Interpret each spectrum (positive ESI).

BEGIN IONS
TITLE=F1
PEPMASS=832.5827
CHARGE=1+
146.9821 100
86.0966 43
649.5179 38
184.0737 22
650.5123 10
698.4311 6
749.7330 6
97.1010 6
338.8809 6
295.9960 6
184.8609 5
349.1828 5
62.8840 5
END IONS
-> Not annotated. Retention time: 939 s.

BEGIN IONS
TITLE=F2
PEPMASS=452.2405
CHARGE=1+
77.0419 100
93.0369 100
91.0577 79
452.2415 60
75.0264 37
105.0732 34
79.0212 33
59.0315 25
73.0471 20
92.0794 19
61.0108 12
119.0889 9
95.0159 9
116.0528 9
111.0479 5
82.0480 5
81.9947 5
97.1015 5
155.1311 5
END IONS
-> Ranked ion formulas (unconfirmed): C23H38N3O2S2+ (score 0.42, explains 75%). Retention time: 963 s.

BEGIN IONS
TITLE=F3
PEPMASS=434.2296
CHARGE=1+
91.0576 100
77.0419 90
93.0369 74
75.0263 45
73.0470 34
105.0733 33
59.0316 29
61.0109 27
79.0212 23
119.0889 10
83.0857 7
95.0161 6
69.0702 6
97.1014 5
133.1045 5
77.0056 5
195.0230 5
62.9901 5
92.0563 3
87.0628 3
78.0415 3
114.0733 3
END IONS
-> Ranked ion formulas (unconfirmed): C23H36N3OS2+ (score 0.38, explains 80%). Retention time: 976 s.

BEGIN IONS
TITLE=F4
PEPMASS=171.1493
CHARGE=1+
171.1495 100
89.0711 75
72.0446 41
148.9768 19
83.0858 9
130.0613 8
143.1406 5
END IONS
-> C9H19N2O+; most likely C9H18N2O as [M+H]+. No structure assigned. (p = 0.89). Retention time: 940 s.
Peaks:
m/z 171.1495 precursor
m/z 89.0711 C3H9N2O+ (C6H10 lost)
m/z 83.0858 C6H11+ (C3H8N2O lost)
m/z 72.0446 C3H6NO+ (C6H13N lost)
Candidates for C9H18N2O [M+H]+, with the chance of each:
3-Cyclohexyl-1,1-dimethylurea, CN(C)C(=O)NC1CCCCC1 25%
other 75%

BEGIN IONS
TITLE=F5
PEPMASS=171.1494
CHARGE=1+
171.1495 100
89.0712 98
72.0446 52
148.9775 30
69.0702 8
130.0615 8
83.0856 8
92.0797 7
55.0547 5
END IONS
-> C9H19N2O+; most likely C9H18N2O as [M+H]+. No structure assigned. (p = 0.89). Retention time: 972 s.
Peaks:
m/z 171.1495 precursor
m/z 89.0712 C3H9N2O+ (C6H10 lost)
m/z 83.0856 C6H11+ (C3H8N2O lost)
m/z 72.0446 C3H6NO+ (C6H13N lost)
m/z 69.0702 C5H9+
m/z 55.0547 C4H7+
Candidates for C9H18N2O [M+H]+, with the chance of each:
3-Cyclohexyl-1,1-dimethylurea, CN(C)C(=O)NC1CCCCC1 25%
other 75%

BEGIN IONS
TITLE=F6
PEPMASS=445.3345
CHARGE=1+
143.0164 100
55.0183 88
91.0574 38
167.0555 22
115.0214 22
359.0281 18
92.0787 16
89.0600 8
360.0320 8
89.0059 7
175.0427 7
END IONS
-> Tentatively methyl 3-(3-octadecoxy-3-oxopropyl)sulfanylpropanoate, CCCCCCCCCCCCCCCCCCOC(=O)CCSCCC(=O)OC or a related isomer (C25H48O4S, [M+H]+). Class: Carboxylic acids and derivatives. (p = 0.67). Retention time: 975 s.
Peaks:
m/z 175.0427 C7H11O3S+
m/z 143.0164 C6H7O2S+
m/z 115.0214 C5H7OS+
m/z 91.0574 C4H11S+
m/z 89.0059 C3H5OS+
m/z 55.0183 C3H3O+
Candidates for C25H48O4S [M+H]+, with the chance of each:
methyl 3-(3-octadecoxy-3-oxopropyl)sulfanylpropanoate, CCCCCCCCCCCCCCCCCCOC(=O)CCSCCC(=O)OC 67%
other 33%

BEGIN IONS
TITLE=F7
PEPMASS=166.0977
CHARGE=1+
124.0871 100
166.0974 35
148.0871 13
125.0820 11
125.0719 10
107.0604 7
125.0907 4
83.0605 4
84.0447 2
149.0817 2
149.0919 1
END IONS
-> C8H12N3O+; most likely C8H11N3O as [M+H]+. No structure assigned. (p = 0.89). Retention time: 955 s.
Peaks:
m/z 166.0974 precursor
m/z 148.0871 C8H10N3+ (H2O lost)
m/z 125.0719 C6H9N2O+ (C2H3N lost)
m/z 124.0871 C6H10N3+ (C2H2O lost)
m/z 107.0604 C6H7N2+ (C2H5NO lost)
Candidates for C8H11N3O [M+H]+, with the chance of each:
N-(2,5-dimethylpyrimidin-4-yl)acetamide, CC(=O)Nc1nc(C)ncc1C (in silico) 9%
CC(=O)Nc1cnc(C)nc1C (in silico) 4%
CC(=O)Nc1nc(C)cnc1C (in silico) 4%
other 83%

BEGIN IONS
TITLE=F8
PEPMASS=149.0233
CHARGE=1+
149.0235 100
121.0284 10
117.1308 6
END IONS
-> Tentative composition C8H5O3+. A better scan would help confirm this. (p = 0.87). Retention time: 948 s.
Peaks:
m/z 149.0235 precursor
m/z 121.0284 C7H5O2+ (CO lost)

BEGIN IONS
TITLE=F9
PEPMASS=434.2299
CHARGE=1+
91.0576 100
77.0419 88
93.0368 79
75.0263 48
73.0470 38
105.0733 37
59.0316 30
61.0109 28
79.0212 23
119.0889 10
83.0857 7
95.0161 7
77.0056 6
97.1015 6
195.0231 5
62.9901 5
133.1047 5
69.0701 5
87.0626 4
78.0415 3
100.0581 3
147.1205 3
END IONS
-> Ranked ion formulas (unconfirmed): C23H36N3OS2+ (score 0.14, explains 80%). Retention time: 987 s.

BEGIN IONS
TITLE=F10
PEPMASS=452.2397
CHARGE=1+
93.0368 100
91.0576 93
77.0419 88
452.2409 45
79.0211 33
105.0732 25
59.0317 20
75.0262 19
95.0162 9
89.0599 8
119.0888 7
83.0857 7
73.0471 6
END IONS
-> No confident match or formula. Retention time: 951 s.

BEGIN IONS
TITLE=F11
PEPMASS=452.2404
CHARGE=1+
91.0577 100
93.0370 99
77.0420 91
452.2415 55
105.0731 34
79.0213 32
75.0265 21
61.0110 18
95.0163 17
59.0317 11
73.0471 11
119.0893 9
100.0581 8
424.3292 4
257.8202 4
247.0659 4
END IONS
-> Ranked ion formulas (unconfirmed): C23H38N3O2S2+ (score 0.44, explains 81%). Retention time: 984 s.

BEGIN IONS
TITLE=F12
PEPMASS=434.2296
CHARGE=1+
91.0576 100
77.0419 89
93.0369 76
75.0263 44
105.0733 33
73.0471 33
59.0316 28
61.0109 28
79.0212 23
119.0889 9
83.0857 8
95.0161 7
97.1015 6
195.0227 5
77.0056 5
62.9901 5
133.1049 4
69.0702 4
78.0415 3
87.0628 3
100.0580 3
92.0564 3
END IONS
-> Ranked ion formulas (unconfirmed): C23H36N3OS2+ (score 0.38, explains 80%). Retention time: 955 s.

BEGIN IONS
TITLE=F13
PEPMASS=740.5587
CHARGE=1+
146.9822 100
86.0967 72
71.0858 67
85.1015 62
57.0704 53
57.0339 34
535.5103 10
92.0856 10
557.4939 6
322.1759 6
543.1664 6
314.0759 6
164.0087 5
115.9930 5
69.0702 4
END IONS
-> Likely the lipid PC O-32:1 (C40H80NO7P, [M+Na]+). A better scan would help confirm this. (p = 0.78). Retention time: 968 s.
Peaks:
m/z 557.4939 C37H65O3+
m/z 535.5103 C35H67O3+
m/z 322.1759 C12H30NNaO5P+
m/z 164.0087 C2H8NNaO4P+
m/z 146.9822 C2H5NaO4P+
m/z 86.0967 C5H12N+
m/z 85.1015 C6H13+
m/z 71.0858 C5H11+
m/z 69.0702 C5H9+
m/z 57.0704 C4H9+
m/z 57.0339 C3H5O+

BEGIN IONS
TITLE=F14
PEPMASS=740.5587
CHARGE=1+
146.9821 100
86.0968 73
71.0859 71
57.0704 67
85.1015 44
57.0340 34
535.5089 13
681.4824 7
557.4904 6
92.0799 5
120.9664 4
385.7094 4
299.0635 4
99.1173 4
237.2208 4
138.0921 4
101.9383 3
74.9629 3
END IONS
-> Tentative composition C40H80NNaO7P+. A better scan would help confirm this. (p = 0.50). Retention time: 957 s.
Peaks:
m/z 681.4824 C37H71NaO7P+ (C3H9N lost)
m/z 557.4904 C35H66NaO3+
m/z 146.9821 C2H5NaO4P+
m/z 86.0968 C5H12N+
m/z 85.1015 C6H13+
m/z 71.0859 C5H11+
m/z 57.0704 C4H9+
m/z 57.0340 C3H5O+

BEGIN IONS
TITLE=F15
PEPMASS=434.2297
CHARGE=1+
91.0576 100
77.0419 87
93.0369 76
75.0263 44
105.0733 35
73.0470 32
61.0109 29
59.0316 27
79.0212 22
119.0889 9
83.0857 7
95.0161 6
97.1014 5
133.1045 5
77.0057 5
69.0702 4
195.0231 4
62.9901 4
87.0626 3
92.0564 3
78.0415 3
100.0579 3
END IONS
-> Ranked ion formulas (unconfirmed): C23H36N3OS2+ (score 0.37, explains 81%). Retention time: 944 s.

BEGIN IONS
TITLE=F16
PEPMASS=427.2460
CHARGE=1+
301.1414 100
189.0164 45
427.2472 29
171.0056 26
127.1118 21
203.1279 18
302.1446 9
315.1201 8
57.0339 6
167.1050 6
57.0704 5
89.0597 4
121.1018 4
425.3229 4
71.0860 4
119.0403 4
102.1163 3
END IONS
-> C24H36NaO5+; most likely C24H36O5 as [M+Na]+. No structure assigned. (p = 0.85). Retention time: 969 s.
Peaks:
m/z 427.2472 precursor
m/z 315.1201 C16H20NaO5+
m/z 301.1414 C16H22NaO4+
m/z 203.1279 C10H19O4+
m/z 189.0164 C8H6NaO4+
m/z 167.1050 C8H16NaO2+
m/z 127.1118 C8H15O+
m/z 121.1018 C9H13+
m/z 57.0704 C4H9+
m/z 57.0339 C3H5O+
Candidates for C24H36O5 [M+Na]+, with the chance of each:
2-O-octanoyl 1-O-octyl benzene-1,2-dicarboxylate, CCCCCCCCOC(=O)c1ccccc1C(=O)OC(=O)CCCCCCC 11%
CCCCC(CC)COC(=O)c1ccccc1C(=O)OCC(CC)CCC(C)=O (in silico) 6%
other 83%

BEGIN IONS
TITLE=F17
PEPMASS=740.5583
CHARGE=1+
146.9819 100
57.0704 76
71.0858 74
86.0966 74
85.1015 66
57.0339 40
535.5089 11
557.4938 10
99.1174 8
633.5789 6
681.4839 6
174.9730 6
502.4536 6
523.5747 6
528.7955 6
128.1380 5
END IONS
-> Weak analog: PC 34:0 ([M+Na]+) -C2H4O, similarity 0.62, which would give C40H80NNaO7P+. Ranked ion formulas (unconfirmed): C40H80NNaO7P+ (score 0.23, explains 91%). Retention time: 990 s.

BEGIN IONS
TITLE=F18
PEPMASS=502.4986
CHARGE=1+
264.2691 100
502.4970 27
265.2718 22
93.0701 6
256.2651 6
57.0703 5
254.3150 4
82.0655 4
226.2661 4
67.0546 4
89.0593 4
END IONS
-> Likely the lipid Cer 34:1;O2 (C34H67NO3, [M+H-2H2O]+). (p = 0.89). Retention time: 968 s.
Peaks:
m/z 502.4970 precursor
m/z 264.2691 C18H34N+
m/z 93.0701 C7H9+
m/z 82.0655 C5H8N+
m/z 57.0703 C4H9+

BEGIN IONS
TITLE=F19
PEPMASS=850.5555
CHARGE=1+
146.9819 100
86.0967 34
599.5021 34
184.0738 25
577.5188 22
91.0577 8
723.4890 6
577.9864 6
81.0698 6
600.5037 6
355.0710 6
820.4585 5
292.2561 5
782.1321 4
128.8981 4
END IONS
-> Not annotated. Retention time: 979 s.

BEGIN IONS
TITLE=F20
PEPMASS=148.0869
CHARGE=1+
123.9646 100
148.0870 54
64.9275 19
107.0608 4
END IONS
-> Likely inorganic or metal-containing ion. (p = 0.80). Retention time: 954 s.

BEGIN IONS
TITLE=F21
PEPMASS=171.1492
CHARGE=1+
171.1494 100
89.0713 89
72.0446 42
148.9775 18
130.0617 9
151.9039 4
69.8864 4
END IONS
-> C9H19N2O+; most likely C9H18N2O as [M+H]+. No structure assigned. (p = 0.88). Retention time: 962 s.
Peaks:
m/z 171.1494 precursor
m/z 89.0713 C3H9N2O+ (C6H10 lost)
m/z 72.0446 C3H6NO+ (C6H13N lost)
Candidates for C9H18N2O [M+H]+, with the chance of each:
3-Cyclohexyl-1,1-dimethylurea, CN(C)C(=O)NC1CCCCC1 24%
other 76%

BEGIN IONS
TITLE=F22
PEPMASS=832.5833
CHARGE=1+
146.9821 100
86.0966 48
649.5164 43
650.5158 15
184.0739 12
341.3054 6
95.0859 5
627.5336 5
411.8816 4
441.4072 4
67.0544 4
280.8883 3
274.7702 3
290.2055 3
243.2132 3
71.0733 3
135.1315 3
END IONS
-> C46H84NNaO8P+; most likely C46H84NO8P as [M+Na]+. No structure assigned. Class: Glycerophospholipids. (p = 0.82). Retention time: 985 s.
Peaks:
m/z 341.3054 C21H41O3+
m/z 146.9821 C2H5NaO4P+
m/z 95.0859 C7H11+
m/z 86.0966 C5H12N+

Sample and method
Method: positive mode, data-dependent MS2, Q Exactive
Run type: pooled QC
Study: Metabolomics Workbench ST000288 - GNPS - Metabolomic profiling of AML Cell Lines
Keywords: Metabolomics Workbench, ST000288, In vitro study
Repository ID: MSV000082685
